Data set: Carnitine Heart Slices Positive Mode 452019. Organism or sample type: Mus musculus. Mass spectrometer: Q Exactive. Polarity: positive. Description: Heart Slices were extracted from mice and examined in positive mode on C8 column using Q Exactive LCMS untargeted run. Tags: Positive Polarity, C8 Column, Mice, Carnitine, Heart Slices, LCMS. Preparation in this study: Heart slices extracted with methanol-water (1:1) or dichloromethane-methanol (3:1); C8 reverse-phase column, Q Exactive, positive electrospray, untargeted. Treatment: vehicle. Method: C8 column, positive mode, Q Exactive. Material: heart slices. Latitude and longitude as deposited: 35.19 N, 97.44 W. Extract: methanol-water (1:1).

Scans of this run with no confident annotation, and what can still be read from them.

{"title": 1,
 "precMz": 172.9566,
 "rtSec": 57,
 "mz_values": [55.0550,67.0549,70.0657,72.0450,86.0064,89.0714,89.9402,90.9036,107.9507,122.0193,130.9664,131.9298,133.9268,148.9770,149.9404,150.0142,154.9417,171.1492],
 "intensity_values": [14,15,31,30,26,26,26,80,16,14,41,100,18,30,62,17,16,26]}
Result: Probably not a sample metabolite as such: iron adduct ion, FeC4H6N2Cl+. This scan alone may not settle the call.

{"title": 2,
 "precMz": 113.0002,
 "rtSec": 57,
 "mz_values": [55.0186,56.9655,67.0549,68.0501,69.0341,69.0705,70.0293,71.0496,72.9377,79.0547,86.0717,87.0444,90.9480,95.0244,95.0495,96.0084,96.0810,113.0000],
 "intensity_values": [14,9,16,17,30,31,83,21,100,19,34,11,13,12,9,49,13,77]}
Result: No annotation.

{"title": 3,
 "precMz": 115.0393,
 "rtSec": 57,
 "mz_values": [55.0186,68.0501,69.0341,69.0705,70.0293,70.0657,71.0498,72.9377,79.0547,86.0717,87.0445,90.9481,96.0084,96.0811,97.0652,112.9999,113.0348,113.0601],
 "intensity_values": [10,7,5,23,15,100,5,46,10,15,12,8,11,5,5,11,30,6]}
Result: Mass differences fit CO to 87.0445. Low-mass fragments fit 87.0445 C4H7O2+, 71.0498 C4H7O+, 70.0293 C3H4NO+, 55.0186 C3H3O+.

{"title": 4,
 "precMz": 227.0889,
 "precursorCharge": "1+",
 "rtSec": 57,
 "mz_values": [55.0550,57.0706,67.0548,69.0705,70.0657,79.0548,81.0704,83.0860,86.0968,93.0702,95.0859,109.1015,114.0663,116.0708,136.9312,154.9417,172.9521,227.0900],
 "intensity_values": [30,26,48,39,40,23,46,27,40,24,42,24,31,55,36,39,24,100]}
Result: Tentative formulas, best first: C7H11N6O3+ 0.56. Top candidate: [M+H]+ of C7H10N6O3. Assuming C7H11N6O3+: fragments: 114.0663 C4H8N3O+, 70.0657 C4H8N+.

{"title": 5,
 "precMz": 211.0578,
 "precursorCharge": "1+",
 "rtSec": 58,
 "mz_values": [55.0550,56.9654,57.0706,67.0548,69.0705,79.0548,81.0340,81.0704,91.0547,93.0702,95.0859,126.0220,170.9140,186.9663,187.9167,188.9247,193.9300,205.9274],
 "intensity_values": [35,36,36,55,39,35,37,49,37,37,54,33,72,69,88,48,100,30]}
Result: Low-mass fragments fit 81.0704 C6H9+, 81.0340 C5H5O+, 79.0548 C6H7+, 69.0705 C5H9+, 67.0548 C5H7+, 57.0706 C4H9+, 55.0550 C4H7+.

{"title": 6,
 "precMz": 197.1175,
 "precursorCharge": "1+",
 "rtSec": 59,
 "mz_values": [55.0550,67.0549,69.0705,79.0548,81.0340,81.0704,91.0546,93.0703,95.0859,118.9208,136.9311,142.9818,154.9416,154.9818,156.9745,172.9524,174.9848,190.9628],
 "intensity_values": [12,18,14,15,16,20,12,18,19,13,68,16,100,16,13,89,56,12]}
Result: Tentative composition C11H17O3+. This ion alone may not settle the call. Much of the strong signal is not assigned to this ion.

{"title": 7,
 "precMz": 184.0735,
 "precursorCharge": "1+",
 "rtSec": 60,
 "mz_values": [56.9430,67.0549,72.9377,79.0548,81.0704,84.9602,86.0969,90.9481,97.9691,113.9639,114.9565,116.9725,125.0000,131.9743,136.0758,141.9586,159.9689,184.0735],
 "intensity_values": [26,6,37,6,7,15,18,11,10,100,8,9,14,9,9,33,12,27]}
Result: Tentative composition C5H15NO4P+. This scan alone may not settle the call. Much of the strong signal is not assigned to this ion.

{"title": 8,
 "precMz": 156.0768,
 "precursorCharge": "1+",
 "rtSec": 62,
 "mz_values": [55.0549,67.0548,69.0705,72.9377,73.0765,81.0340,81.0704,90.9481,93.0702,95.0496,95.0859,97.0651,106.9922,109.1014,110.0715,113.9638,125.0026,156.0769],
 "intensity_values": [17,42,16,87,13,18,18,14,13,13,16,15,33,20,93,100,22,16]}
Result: Ion formula C6H10N3O2+; adduct and structure open. Much of the strong signal is not assigned to this ion.

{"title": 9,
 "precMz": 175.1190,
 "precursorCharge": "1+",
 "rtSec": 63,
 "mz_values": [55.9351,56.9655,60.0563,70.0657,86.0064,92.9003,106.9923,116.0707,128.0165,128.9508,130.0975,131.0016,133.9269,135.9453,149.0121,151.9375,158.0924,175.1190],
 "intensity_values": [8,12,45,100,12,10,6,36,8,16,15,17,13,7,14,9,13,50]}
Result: Likely Arginine, NC(N)=NCCCC(N)C(=O)O (C6H14N4O2, [M+H]+). Class: Carboxylic acids and derivatives. This scan alone may not settle the call.
Fragment ions: m/z 175.1190 C6H15N4O2+ (precursor); m/z 158.0924 C6H12N3O2+ (loss of NH3); m/z 130.0975 C5H12N3O+ (loss of CH3NO); m/z 116.0707 C5H10NO2+ (piece *CCCC(N)C(=O)O); m/z 70.0657 C4H8N+
Possible structures for C6H14N4O2 [M+H]+ (probability): Arginine, NC(N)=NCCCC(N)C(=O)O (77%); something else (23%)

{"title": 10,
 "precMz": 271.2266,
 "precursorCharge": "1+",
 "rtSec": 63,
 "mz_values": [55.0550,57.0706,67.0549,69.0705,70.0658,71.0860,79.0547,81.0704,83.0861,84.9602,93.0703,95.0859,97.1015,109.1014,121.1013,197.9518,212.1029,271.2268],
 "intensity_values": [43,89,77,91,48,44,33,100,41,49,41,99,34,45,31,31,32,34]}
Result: Low-mass fragments fit 109.1014 C8H13+, 97.1015 C7H13+, 95.0859 C7H11+, 83.0861 C6H11+, 81.0704 C6H9+, 71.0860 C5H11+, 70.0658 C4H8N+, 69.0705 C5H9+, 67.0549 C5H7+, 57.0706 C4H9+, 55.0550 C4H7+.

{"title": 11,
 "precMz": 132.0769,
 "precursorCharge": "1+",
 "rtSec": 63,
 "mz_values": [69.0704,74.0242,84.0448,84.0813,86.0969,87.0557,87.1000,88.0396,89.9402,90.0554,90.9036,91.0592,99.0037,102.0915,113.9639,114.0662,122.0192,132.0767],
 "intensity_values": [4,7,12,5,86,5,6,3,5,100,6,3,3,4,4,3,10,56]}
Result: Likely Creatine, CN(CC(=O)O)C(=N)N (C4H9N3O2, [M+H]+). Class: Carboxylic acids and derivatives.
Fragment ions: m/z 132.0767 C4H10N3O2+ (precursor); m/z 90.0554 C3H8NO2+ (loss of CH2N2); m/z 87.0557 C3H7N2O+ (loss of CH3NO); m/z 74.0242 C2H4NO2+ (loss of C2H6N2)
Possible structures for C4H9N3O2 [M+H]+ (probability): Creatine, CN(CC(=O)O)C(=N)N (81%); something else (19%)

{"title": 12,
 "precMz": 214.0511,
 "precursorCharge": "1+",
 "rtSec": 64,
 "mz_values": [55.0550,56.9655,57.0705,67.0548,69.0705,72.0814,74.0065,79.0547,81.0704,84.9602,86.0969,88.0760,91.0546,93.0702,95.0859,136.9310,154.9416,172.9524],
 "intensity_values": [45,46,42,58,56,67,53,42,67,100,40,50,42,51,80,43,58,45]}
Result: Unassigned.

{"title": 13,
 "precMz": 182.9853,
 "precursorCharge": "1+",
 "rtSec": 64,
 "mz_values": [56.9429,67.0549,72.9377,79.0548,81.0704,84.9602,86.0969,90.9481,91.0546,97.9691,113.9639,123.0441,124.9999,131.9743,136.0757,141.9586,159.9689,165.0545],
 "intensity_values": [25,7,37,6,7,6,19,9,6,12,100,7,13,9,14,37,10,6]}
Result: Likely inorganic or metal-containing ion.

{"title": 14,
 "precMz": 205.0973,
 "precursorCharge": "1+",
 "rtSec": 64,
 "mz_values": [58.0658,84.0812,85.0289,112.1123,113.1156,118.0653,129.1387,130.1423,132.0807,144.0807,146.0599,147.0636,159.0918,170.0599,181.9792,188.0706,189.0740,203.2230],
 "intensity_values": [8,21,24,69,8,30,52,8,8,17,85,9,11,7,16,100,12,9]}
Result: Likely Tryptophan, NC(Cc1c[nH]c2ccccc12)C(=O)O (C11H12N2O2, [M+H]+). Class: Indoles and derivatives.
Fragment ions: m/z 188.0706 C11H10NO2+ (loss of NH3); m/z 170.0599 C11H8NO+ (loss of H2O + NH3); m/z 159.0918 C10H11N2+ tryptophan immonium; m/z 146.0599 C9H8NO+ (loss of C2H5NO); m/z 144.0807 C10H10N+ (loss of CH3NO2); m/z 132.0807 C9H10N+ (piece *Cc1c[nH]c2ccccc12); m/z 118.0653 C8H8N+ (piece *c1c[nH]c2ccccc12); m/z 85.0289 C4H5O2+; m/z 84.0812 C5H10N+; m/z 58.0658 C3H8N+
Possible structures for C11H12N2O2 [M+H]+ (probability): Tryptophan, NC(Cc1c[nH]c2ccccc12)C(=O)O (79%); something else (21%)

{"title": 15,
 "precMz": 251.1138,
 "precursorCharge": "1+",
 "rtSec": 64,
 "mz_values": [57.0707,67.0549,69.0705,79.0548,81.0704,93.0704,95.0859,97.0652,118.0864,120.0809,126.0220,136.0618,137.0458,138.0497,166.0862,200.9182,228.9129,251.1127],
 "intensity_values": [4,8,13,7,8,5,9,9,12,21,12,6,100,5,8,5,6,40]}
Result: Tentative composition C11H15N4O3+. This scan alone may not settle the call.
Fragment ions: m/z 251.1127 C11H15N4O3+ (precursor); m/z 166.0862 C9H12NO2+ (loss of C2H3N3O); m/z 137.0458 C5H5N4O+; m/z 120.0809 C8H10N+; m/z 118.0864 C5H12NO2+; m/z 97.0652 C6H9O+; m/z 95.0859 C7H11+; m/z 93.0704 C7H9+; m/z 81.0704 C6H9+; m/z 79.0548 C6H7+; m/z 69.0705 C5H9+; m/z 67.0549 C5H7+; m/z 57.0707 C4H9+
